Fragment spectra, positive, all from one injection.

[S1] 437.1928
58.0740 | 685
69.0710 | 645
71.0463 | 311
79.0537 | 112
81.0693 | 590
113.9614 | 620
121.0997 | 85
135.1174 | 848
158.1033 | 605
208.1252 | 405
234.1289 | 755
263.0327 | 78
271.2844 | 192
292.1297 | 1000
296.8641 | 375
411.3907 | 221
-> Ion formula C24H30NaO6+; adduct and structure open. A better scan would help confirm this. Eluted at 7.9 min.

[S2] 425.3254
57.0692 | 582 <C4H9+>
69.0711 | 403
70.0717 | 347
71.0869 | 230
95.0864 | 179 <C7H11+>
97.0653 | 639 <C6H9O+>
105.0683 | 153
109.1020 | 771 <C8H13+>
121.0997 | 112
125.0947 | 105
137.0964 | 182 <C9H13O+>
141.0548 | 1000 <C7H9O3+>
142.0556 | 352
144.0624 | 358
175.1503 | 198
179.1065 | 338 <C11H15O2+>
211.1483 | 398 <C16H19+>
229.1234 | 50 <C15H17O2+>
240.1139 | 132
311.2976 | 337
339.2511 | 71 <C20H35O4+ (loss of C5H10O)>
381.3370 | 169 <C24H45O3+ (loss of CO2)>
397.3798 | 88
409.1620 | 473
409.3407 | 280
-> Tentative composition C25H45O5+. Estimated probability 0.63. Eluted at 7.9 min.

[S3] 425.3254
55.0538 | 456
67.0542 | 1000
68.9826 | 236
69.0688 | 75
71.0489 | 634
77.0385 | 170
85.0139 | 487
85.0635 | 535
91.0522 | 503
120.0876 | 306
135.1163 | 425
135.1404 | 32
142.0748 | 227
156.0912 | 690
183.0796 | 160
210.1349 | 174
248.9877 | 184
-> Tentative composition C25H45O5+. Eluted at 7.9 min.

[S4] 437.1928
57.0698 | 97 <C4H9+>
69.0696 | 94 <C5H9+>
75.0438 | 83 <C3H7O2+>
83.0860 | 111 <C6H11+>
105.0688 | 123 <C8H9+>
108.0500 | 56
119.0852 | 44 <C9H11+>
121.1005 | 59 <C9H13+>
127.0411 | 80
141.0324 | 63
151.1107 | 59 <C10H15O+>
153.0562 | 103
153.1294 | 20
167.0389 | 77
179.1062 | 30 <C11H15O2+>
184.1017 | 65
197.0796 | 29 <C10H13O4+>
197.1320 | 9 <C15H17+>
240.1484 | 64 <C15H21NaO+•>
365.2684 | 73
367.2849 | 23
369.1052 | 6
402.3332 | 14
421.3662 | 86
423.3307 | 16
437.1920 | 1000 <C24H30NaO6+ precursor>
-> Tentative composition C24H30NaO6+. A better scan would help confirm this. Estimated probability 0.72. Eluted at 7.9 min.

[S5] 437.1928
55.0549 | 939 <C4H7+>
57.0697 | 525 <C4H9+>
59.0491 | 508 <C3H7O+>
67.0527 | 922
69.0701 | 1000 <C5H9+>
79.0531 | 432
105.0685 | 879
109.0635 | 81
183.1093 | 409
193.0912 | 236
196.0839 | 193
224.0849 | 925
300.1573 | 237 <C15H24O6+•>
315.1483 | 104
369.1519 | 38
-> Tentatively Eplerenone, COC(=O)C1CC2=CC(=O)CCC2(C)C23OC2CC2(C)C(CCC24CCC(=O)O4)C13 (C24H30O6, [M+Na]+). Class: Prenol lipids. A better scan would help confirm this. Estimated probability 0.57. Eluted at 7.9 min.
Candidates for C24H30O6 [M+Na]+, with the chance of each: 57% Eplerenone, COC(=O)C1CC2=CC(=O)CCC2(C)C23OC2CC2(C)C(CCC24CCC(=O)O4)C13 | 3% CC(=O)Oc1cccc2c(OC(C)C)c(OCC=C(C)CCC=C(C)C)c(=O)oc12 | 3% CC(=O)Oc1c(OCC=C(C)CCC=C(C)C)c2cccc(OC(C)C)c2oc1=O | 3% CC(=O)Oc1cccc2c(OCC=C(C)CCC=C(C)C)c(OC(C)C)c(=O)oc12 | 34% something else

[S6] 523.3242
55.0546 | 526 <C4H7+>
57.0693 | 663 <C4H9+>
58.0651 | 604
67.0534 | 675 <C5H7+>
71.0850 | 310 <C5H11+>
79.0536 | 903 <C6H7+>
81.0719 | 360
83.0105 | 719 <C2H4NaO2+>
83.0838 | 1000
89.0575 | 160
93.0674 | 646
95.0854 | 433 <C7H11+>
100.0400 | 228
105.0687 | 158
107.0476 | 129 <C5H8NaO+>
107.0838 | 183
109.0647 | 190 <C7H9O+>
109.0988 | 574
124.9969 | 263
135.1148 | 313
147.0770 | 448 <C8H12NaO+>
148.0419 | 191
149.0728 | 449
177.1613 | 278
193.0999 | 430
203.1120 | 126
226.2142 | 141
270.2416 | 300
296.2923 | 291
297.1662 | 310 <C14H26NaO5+>
306.1401 | 230
381.2987 | 416
383.2765 | 203 <C20H40NaO5+>
383.3220 | 136
397.2182 | 227 <C19H34NaO7+>
463.3006 | 548 <C25H44NaO6+ (loss of C2H4O2)>
-> Tentative composition C27H48NaO8+. Estimated probability 0.60. Eluted at 7.9 min.

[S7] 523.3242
55.0547 | 409 <C4H7+>
57.0329 | 122 <C3H5O+>
57.0695 | 772 <C4H9+>
59.0476 | 396
67.0532 | 828 <C5H7+>
69.0688 | 1000
71.0506 | 398
71.0843 | 209
81.0691 | 550 <C6H9+>
83.0858 | 823 <C6H11+>
85.1004 | 112 <C6H13+>
93.0694 | 239 <C7H9+>
95.0480 | 401
95.0843 | 143
97.1006 | 114 <C7H13+>
107.0725 | 63
109.1012 | 360 <C8H13+>
110.0340 | 196
119.0853 | 451 <C9H11+>
141.0665 | 119
177.0872 | 274
230.1889 | 365
296.2349 | 143
-> Tentative composition C27H48NaO8+. A better scan would help confirm this. Estimated probability 0.79. Eluted at 7.9 min.

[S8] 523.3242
55.0540 | 346 <C4H7+>
57.0693 | 973 <C4H9+>
69.0684 | 340
80.0537 | 389
81.0685 | 566
83.0089 | 537
83.0846 | 972 <C6H11+>
85.0657 | 1000 <C5H9O+>
93.0686 | 254
95.0852 | 554 <C7H11+>
107.0476 | 259 <C5H8NaO+>
107.0843 | 516
109.1005 | 629 <C8H13+>
110.1040 | 312
114.0543 | 267
117.0691 | 378 <C9H9+>
121.0768 | 188
121.1002 | 452 <C9H13+>
135.1135 | 205
149.1291 | 440
151.0943 | 372
159.0642 | 743 <C7H11O4+>
171.0987 | 230 <C7H16NaO3+>
181.0457 | 160
184.0723 | 284 <C9H12O4+•>
191.1744 | 363
191.9376 | 224
205.1948 | 391 <C15H25+>
218.1167 | 409
266.2546 | 409
365.8490 | 486
381.3010 | 732 <C23H41O4+>
403.2832 | 547
429.3007 | 267 <C27H41O4+ (loss of H7NaO4)>
463.3055 | 388 <C27H43O6+ (loss of H5NaO2)>
523.3178 | 258 <C27H48NaO8+ precursor>
-> Tentative composition C27H48NaO8+. A better scan would help confirm this. Estimated probability 0.79. Eluted at 7.9 min.

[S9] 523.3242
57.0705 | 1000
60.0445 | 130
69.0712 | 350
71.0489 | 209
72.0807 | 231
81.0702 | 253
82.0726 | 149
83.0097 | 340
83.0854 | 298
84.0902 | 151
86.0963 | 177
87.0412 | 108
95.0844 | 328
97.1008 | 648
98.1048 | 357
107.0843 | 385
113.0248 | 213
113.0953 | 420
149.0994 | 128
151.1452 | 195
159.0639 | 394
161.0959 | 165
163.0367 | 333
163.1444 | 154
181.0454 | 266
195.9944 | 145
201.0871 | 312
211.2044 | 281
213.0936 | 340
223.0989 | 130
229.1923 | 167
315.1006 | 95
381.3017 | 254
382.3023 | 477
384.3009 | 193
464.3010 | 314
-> Small ions: 97.1008 C7H13+, 86.0963 C5H12N+, 83.0854 C6H11+, 81.0702 C6H9+, 72.0807 C4H10N+, 60.0445 C2H6NO+, 57.0705 C4H9+. Eluted at 7.9 min.

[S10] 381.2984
55.0541 | 1000 <C4H7+>
57.0701 | 153 <C4H9+>
67.0538 | 216 <C5H7+>
69.0325 | 95 <C4H5O+>
69.0699 | 631 <C5H9+>
70.0752 | 51
71.0854 | 85 <C5H11+>
79.0537 | 175 <C6H7+>
81.0690 | 464 <C6H9+>
83.0859 | 243 <C6H11+>
85.1003 | 101 <C6H13+>
92.0562 | 94
93.0685 | 35
95.0850 | 209 <C7H11+>
97.1002 | 85 <C7H13+>
107.0845 | 33
109.0997 | 57
121.1009 | 83 <C9H13+>
123.1160 | 60 <C9H15+>
145.0990 | 45
174.9252 | 59
223.1454 | 55
234.1004 | 84
-> Tentative composition C23H41O4+. Eluted at 7.9 min.

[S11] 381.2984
55.0541 | 1000 <C4H7+>
57.0694 | 144 <C4H9+>
67.0536 | 357 <C5H7+>
69.0694 | 766 <C5H9+>
81.0689 | 83 <C6H9+>
91.0527 | 79
93.0319 | 95
109.0658 | 71
119.0824 | 101
129.0263 | 146
157.0677 | 83
170.0563 | 136 <C8H10O4+•>
198.0916 | 74
211.2662 | 34
213.0856 | 32
254.1044 | 96
298.1192 | 73
324.2296 | 175 <C19H32O4+•>
-> Tentative composition C23H41O4+. Eluted at 7.9 min.

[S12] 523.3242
60.0432 | 15
120.0431 | 8
123.0401 | 7
149.0229 | 7
159.0648 | 33 <C7H11O4+>
177.1106 | 16
192.1801 | 14
205.1180 | 7
231.1339 | 17
284.3128 | 13
306.2501 | 8
313.2694 | 14
348.2588 | 16
365.2646 | 65 <C20H38NaO4+>
366.2685 | 43
379.2182 | 8
381.2948 | 10
382.3066 | 7
383.3020 | 9
403.2834 | 12
431.3831 | 8
463.3019 | 217 <C25H44NaO6+ (loss of C2H4O2)>
463.3800 | 9
464.3078 | 44
465.1865 | 10
489.3798 | 8
507.4323 | 8
523.3239 | 1000 <C27H48NaO8+ precursor>
-> Tentative composition C27H48NaO8+. A better scan would help confirm this. Estimated probability 0.80. Eluted at 7.9 min.

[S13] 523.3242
57.0696 | 856 <C4H9+>
69.0709 | 650
82.0704 | 224
87.0438 | 512 <C4H7O2+>
95.0843 | 1000
99.0797 | 254 <C6H11O+>
107.0833 | 120
109.0747 | 171
109.0992 | 87
121.1036 | 97
123.0424 | 95 <C5H8NaO2+>
123.0782 | 208 <C6H12NaO+>
135.0809 | 571 <C9H11O+>
135.1163 | 351 <C10H15+>
147.1136 | 155
149.0942 | 570 <C8H14NaO+>
149.1307 | 154
159.0626 | 332 <C5H12NaO4+>
164.8259 | 167
166.0940 | 437
181.0446 | 469
184.0726 | 93
195.1752 | 177 <C13H23O+>
210.1200 | 245
231.1346 | 268 <C13H20NaO2+>
247.2390 | 614
250.2420 | 437
270.1100 | 197 <C13H18O6+•>
339.1919 | 344
381.3001 | 514 <C23H41O4+>
382.2997 | 108
383.3077 | 186
403.2819 | 351
404.2849 | 135
463.3029 | 547 <C25H44NaO6+ (loss of C2H4O2)>
480.3380 | 405
-> Tentative composition C27H48NaO8+. Estimated probability 0.80. Eluted at 7.9 min.

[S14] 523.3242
57.0339 | 64 <C3H5O+>
57.0710 | 835
58.0733 | 231
67.0548 | 1000 <C5H7+>
69.0683 | 314
73.0102 | 89
80.0480 | 520
81.0604 | 563
81.0688 | 298
83.0864 | 443 <C6H11+>
91.0537 | 339 <C7H7+>
93.0697 | 870 <C7H9+>
96.0881 | 487
105.0714 | 471
107.0835 | 64
117.0701 | 264 <C9H9+>
121.1005 | 94 <C9H13+>
123.1157 | 121
125.0239 | 303 <C6H5O3+>
127.0543 | 166 <C10H7+>
129.0693 | 345 <C10H9+>
137.0960 | 441 <C9H13O+>
145.0617 | 242 <C8H10NaO+>
146.0966 | 321
149.0968 | 165 <C10H13O+>
159.0642 | 403 <C7H11O4+>
160.1106 | 550
177.1626 | 137
240.0603 | 105
267.1387 | 540 <C18H19O2+>
280.1409 | 127
-> Tentative composition C27H48NaO8+. A better scan would help confirm this. Estimated probability 0.79. Eluted at 7.9 min.

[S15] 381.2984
53.0375 | 347
55.0541 | 1000 <C4H7+>
57.0698 | 934 <C4H9+>
67.0543 | 332 <C5H7+>
69.0684 | 217
72.0819 | 140
73.0278 | 115 <C3H5O2+>
81.0703 | 350 <C6H9+>
95.0471 | 91
95.0840 | 187
189.0898 | 180
214.1324 | 101
231.1210 | 236
246.1022 | 112
260.0938 | 72
285.0943 | 78
-> Tentative composition C23H41O4+. A better scan would help confirm this. Estimated probability 0.90. Eluted at 8.0 min.

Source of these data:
Organism or sample type: Tunicata
Instrument: 6545 Q-TOF LC/MS
Preparation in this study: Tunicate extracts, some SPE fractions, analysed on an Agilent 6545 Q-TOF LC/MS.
Material: tunicate
Method: Agilent 6545 Q-TOF LC/MS
Title: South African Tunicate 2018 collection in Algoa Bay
